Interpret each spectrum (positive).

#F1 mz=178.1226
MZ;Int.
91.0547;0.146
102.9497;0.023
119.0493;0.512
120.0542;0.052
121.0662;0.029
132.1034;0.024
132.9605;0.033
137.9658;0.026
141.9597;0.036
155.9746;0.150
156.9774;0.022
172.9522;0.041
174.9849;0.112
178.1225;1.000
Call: Best ion formula, uncertain: C11H16NO+. (p = 0.87). RT 13 s.
Peak formulas, by exact mass: 91.0547 C7H7+ (loss of C4H9NO); 119.0493 C8H7O+ (loss of C3H9N); 121.0662 C8H9O+ (loss of C3H7N); 178.1225 C11H16NO+ precursor

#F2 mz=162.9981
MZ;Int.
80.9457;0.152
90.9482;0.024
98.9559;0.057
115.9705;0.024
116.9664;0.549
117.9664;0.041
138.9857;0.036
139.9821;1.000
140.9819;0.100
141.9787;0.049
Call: Likely inorganic or metal-containing ion. (p = 0.80). RT 13 s.

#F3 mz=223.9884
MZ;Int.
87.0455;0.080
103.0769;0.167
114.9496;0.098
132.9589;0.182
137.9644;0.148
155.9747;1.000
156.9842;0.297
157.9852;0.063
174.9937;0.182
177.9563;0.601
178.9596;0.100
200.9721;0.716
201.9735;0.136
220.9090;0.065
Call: Likely inorganic or metal-containing ion. (p = 0.80). RT 13 s.

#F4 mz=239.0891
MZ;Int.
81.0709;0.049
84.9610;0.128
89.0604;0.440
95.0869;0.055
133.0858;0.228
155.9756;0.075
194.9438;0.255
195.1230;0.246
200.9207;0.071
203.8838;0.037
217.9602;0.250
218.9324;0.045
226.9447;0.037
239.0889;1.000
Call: Best ion formula, uncertain: C10H16NaO5+. Another ion of the same compound would help confirm this. RT 14 s.

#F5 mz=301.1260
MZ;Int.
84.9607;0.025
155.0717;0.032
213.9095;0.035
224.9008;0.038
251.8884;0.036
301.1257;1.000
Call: Best ion formula, uncertain: C12H22NaO7+. A better scan would help confirm this. RT 15 s.

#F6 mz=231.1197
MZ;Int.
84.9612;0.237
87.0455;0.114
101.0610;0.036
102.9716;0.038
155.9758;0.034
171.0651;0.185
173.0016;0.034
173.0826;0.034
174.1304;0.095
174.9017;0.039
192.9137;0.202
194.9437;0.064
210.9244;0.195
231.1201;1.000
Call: Best ion formula, uncertain: C9H20NaO5+. A better scan would help confirm this. RT 16 s.

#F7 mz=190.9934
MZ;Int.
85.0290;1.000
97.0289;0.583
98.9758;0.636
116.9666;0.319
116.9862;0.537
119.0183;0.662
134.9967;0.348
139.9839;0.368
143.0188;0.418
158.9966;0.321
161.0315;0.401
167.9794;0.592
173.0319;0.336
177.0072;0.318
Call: Likely inorganic or metal-containing ion. A better scan would help confirm this. (p = 0.78). RT 16 s.

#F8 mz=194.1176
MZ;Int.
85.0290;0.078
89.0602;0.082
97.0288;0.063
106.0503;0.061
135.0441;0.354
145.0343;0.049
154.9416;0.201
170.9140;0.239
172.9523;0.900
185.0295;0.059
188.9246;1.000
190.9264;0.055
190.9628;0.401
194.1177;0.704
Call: The ion is C11H16NO2+. A better scan would help confirm this. Some main peaks are unassigned, so the spectrum may be mixed. RT 17 s.

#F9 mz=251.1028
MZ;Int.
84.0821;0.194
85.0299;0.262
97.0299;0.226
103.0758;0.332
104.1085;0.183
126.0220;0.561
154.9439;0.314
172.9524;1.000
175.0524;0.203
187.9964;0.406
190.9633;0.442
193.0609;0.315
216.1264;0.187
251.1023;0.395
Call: Fragments with one fitting formula: 104.1085 C5H14NO+, 85.0299 C4H5O2+, 84.0821 C5H10N+. RT 17 s.

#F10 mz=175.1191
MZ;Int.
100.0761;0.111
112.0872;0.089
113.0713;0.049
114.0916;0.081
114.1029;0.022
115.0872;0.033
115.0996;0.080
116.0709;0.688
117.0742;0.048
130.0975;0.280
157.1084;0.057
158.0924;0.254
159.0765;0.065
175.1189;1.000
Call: Likely Arginine, NC(N)=NCCCC(N)C(=O)O (C6H14N4O2, [M+H]+). Likely class: Carboxylic acids and derivatives. (p = 0.74). RT 17 s.
Peak formulas, by exact mass: 100.0761 C5H10NO+ (loss of CH5N3O); 112.0872 C5H10N3+ (loss of CH5NO2); 113.0713 C5H9N2O+ (loss of CH6N2O); 115.0872 C5H11N2O+ (loss of CH4N2O); 116.0709 C5H10NO2+ (loss of CH5N3); 130.0975 C5H12N3O+ (loss of CH3NO); 157.1084 C6H13N4O+ (loss of H2O); 158.0924 C6H12N3O2+ (loss of NH3); 175.1189 C6H15N4O2+ precursor
Structure candidates for C6H14N4O2 [M+H]+, most likely first: 0.74 Arginine, NC(N)=NCCCC(N)C(=O)O; 0.26 something else

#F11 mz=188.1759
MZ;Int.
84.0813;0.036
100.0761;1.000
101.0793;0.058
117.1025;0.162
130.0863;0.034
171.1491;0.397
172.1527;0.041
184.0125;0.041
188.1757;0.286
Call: Likely N1-Acetylspermidine, CC(=O)NCCCNCCCCN or a close isomer (C9H21N3O, [M+H]+). Likely class: Carboximidic acids and derivatives. (p = 0.76). RT 18 s.
Peak formulas, by exact mass: 100.0761 C5H10NO+ (loss of C4H12N2); 117.1025 C5H13N2O+ (loss of C4H9N); 171.1491 C9H19N2O+ (loss of NH3); 188.1757 C9H22N3O+ precursor
Structure candidates for C9H21N3O [M+H]+, most likely first: 0.38 N1-Acetylspermidine, CC(=O)NCCCNCCCCN; 0.04 N8-Acetylspermidine, CC(=O)NCCCCNCCCN; 0.58 something else

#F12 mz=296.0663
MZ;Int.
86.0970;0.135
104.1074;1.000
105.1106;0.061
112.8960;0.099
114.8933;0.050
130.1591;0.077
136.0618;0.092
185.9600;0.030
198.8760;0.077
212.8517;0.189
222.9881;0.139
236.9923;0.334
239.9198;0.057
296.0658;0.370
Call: Likely Glycero-3-phosphocholine, C[N+](C)(C)CCOP(=O)([O-])OCC(O)CO (C8H20NO6P, [M+K]+). (p = 0.74). RT 19 s.
Peak formulas, by exact mass: 86.0970 C5H12N+; 104.1074 C5H14NO+ choline; 236.9923 C5H11KO6P+ (loss of C3H9N); 296.0658 C8H20KNO6P+ precursor
Structure candidates for C8H20NO6P [M+K]+, most likely first: 0.74 Glycero-3-phosphocholine, C[N+](C)(C)CCOP(=O)([O-])OCC(O)CO; 0.26 something else

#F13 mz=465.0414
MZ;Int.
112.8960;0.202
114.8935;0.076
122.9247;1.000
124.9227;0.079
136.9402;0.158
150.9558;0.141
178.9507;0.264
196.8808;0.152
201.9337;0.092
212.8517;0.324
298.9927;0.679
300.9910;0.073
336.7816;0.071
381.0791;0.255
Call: Likely inorganic or metal-containing ion. (p = 0.80). RT 19 s.

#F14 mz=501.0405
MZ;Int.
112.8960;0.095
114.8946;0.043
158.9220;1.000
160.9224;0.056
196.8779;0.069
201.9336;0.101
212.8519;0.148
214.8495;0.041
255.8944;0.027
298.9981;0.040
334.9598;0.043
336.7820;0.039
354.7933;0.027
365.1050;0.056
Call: Likely inorganic or metal-containing ion. (p = 0.80). RT 20 s.

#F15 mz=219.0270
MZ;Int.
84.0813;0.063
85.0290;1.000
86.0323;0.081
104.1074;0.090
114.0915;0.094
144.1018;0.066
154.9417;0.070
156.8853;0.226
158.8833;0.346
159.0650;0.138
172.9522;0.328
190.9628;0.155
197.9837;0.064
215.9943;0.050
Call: Fragments with one fitting formula: 85.0290 C4H5O2+. RT 20 s.

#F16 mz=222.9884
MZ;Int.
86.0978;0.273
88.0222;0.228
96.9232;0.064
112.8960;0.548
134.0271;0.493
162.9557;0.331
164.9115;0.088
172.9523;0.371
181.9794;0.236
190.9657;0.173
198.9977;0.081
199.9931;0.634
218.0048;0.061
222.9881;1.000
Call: Likely inorganic or metal-containing ion. A better scan would help confirm this. (p = 0.78). RT 20 s.

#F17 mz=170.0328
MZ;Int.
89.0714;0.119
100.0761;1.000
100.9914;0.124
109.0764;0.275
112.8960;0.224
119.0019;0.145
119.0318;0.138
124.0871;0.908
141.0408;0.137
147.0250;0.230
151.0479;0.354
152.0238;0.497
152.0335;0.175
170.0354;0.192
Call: Losses from the precursor: H2O to 152.0238. Fragments with one fitting formula: 89.0714 C3H9N2O+. RT 21 s.

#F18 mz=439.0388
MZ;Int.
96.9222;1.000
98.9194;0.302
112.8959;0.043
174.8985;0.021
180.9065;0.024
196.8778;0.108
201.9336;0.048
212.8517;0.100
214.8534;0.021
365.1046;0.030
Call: Likely inorganic or metal-containing ion. (p = 0.80). RT 21 s.

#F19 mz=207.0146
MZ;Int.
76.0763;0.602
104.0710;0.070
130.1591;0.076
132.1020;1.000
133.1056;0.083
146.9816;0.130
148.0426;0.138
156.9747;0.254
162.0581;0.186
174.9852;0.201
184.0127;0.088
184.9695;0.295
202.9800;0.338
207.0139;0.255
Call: No annotation. RT 21 s.

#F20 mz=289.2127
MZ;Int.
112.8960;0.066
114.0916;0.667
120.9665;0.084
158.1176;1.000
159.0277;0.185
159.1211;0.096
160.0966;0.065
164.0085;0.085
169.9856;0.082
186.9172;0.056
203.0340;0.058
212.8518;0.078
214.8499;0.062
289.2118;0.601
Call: Likely formula C14H28N2O4 ([M+H]+, ion C14H29N2O4+). (p = 0.77). RT 22 s.
Peak formulas, by exact mass: 114.0916 C6H12NO+; 158.1176 C8H16NO2+; 160.0966 C7H14NO3+; 289.2118 C14H29N2O4+ precursor

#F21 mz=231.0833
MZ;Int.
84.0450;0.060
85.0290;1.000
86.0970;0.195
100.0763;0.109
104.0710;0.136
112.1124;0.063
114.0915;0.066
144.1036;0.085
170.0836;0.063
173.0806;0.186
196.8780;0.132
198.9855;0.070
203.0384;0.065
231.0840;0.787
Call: Fragments with one fitting formula: 84.0450 C4H6NO+. RT 22 s.

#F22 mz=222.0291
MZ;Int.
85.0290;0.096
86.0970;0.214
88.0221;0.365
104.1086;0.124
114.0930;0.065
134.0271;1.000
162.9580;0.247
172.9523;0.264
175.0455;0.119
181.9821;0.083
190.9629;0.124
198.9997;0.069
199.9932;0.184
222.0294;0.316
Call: Best ion formula, uncertain: C5H14KNO4P+. This spectrum alone may not be enough to confirm it. RT 23 s.

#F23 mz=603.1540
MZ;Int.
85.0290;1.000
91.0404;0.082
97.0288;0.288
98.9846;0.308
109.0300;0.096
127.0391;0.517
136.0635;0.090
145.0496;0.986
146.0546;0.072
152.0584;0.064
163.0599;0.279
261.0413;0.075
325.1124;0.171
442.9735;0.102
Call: Best ion formula, uncertain: C30H28NaO12+. This spectrum alone may not be enough to confirm it. (p = 0.61). RT 26 s.
Peak formulas, by exact mass: 85.0290 C4H5O2+; 91.0404 C3H7O3+; 97.0288 C5H5O2+; 109.0300 C6H5O2+; 127.0391 C6H7O3+; 145.0496 C6H9O4+; 163.0599 C6H11O5+; 261.0413 C13H9O6+
Structure candidates for C15H14O6 [2M+Na]+, most likely first: 0.30 epicatechin, Oc1cc(O)c2c(c1)OC(c1ccc(O)c(O)c1)C(O)C2; 0.70 something else

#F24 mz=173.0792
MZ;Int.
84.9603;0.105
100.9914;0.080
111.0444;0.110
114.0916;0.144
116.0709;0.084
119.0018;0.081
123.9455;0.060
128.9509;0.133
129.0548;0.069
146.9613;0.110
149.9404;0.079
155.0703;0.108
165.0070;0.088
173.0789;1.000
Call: Fragments with one fitting formula: 116.0709 C5H10NO2+. RT 26 s.

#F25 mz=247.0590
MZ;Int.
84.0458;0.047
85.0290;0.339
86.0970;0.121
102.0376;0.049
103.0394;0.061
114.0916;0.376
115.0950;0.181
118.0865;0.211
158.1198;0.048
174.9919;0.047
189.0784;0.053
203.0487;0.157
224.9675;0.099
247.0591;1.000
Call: Best ion formula, uncertain: C9H12KN4O2+. Another ion of the same compound would help confirm this. (p = 0.78). RT 27 s.
Peak formulas, by exact mass: 84.0458 C4H6NO+; 85.0290 C4H5O2+; 114.0916 C6H12NO+; 174.9919 C6H4KN2O2+ (loss of C3H8N2); 189.0784 C9H9N4O+ (loss of H3KO); 247.0591 C9H12KN4O2+ precursor

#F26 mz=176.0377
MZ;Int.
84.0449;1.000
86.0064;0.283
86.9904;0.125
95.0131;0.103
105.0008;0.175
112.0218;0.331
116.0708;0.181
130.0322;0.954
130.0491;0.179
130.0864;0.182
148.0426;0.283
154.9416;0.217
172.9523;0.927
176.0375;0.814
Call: Best ion formula, uncertain: C6H10NO3S+. This spectrum alone may not be enough to confirm it. (p = 0.73). RT 28 s.
Peak formulas, by exact mass: 84.0449 C4H6NO+ (loss of C2H4O2S); 86.0064 C3H4NS+ (loss of C3H6O3); 86.9904 C3H3OS+ (loss of C3H7NO2); 95.0131 C5H3O2+ (loss of CH7NOS); 105.0008 C3H5O2S+ (loss of C3H5NO); 112.0218 C5H6NS+ (loss of CH2O2 + H2O); 116.0708 C5H10NO2+ (loss of COS); 130.0322 C5H8NOS+ (loss of CH2O2); 130.0491 C5H8NO3+ (loss of CH2S); 148.0426 C5H10NO2S+ (loss of CO); 176.0375 C6H10NO3S+ precursor
Structure candidates for C6H9NO3S [M+H]+, most likely first: 0.22 2-acetyl-1,3-thiazolidine-4-carboxylic acid, CC(=O)C1NC(C(=O)O)CS1; 0.78 something else

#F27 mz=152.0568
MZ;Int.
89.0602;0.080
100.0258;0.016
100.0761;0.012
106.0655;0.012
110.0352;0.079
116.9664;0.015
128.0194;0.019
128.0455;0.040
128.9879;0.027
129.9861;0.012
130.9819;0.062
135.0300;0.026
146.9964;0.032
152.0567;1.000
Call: The ion is C5H6N5O+. RT 28 s.

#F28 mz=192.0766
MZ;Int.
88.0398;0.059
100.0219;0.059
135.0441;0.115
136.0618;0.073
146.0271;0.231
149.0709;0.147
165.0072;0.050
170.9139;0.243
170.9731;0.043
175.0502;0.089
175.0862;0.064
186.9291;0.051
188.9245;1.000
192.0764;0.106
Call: Likely formula C9H9N3O2 ([M+H]+, ion C9H10N3O2+). Some main peaks are unassigned, so the spectrum may be mixed. RT 29 s.

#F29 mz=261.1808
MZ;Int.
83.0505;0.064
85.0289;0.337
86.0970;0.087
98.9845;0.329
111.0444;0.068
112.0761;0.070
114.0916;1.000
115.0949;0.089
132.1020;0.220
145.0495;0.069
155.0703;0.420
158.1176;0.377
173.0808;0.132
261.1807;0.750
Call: Best ion formula, uncertain: C12H25N2O4+. (p = 0.82). RT 30 s.
Peak formulas, by exact mass: 83.0505 C5H7O+; 85.0289 C4H5O2+; 86.0970 C5H12N+; 111.0444 C6H7O2+; 112.0761 C6H10NO+; 114.0916 C6H12NO+; 132.1020 C6H14NO2+; 145.0495 C6H9O4+; 158.1176 C8H16NO2+; 261.1807 C12H25N2O4+ precursor

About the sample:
Source: Homo sapiens
MS platform: Q Exactive
Study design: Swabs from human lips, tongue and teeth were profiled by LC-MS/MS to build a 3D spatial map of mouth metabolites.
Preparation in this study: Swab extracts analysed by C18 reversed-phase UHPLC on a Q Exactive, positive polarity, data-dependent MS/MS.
Method: C18 RP-UHPLC, Q Exactive, positive mode
Material: mouth swab
Title: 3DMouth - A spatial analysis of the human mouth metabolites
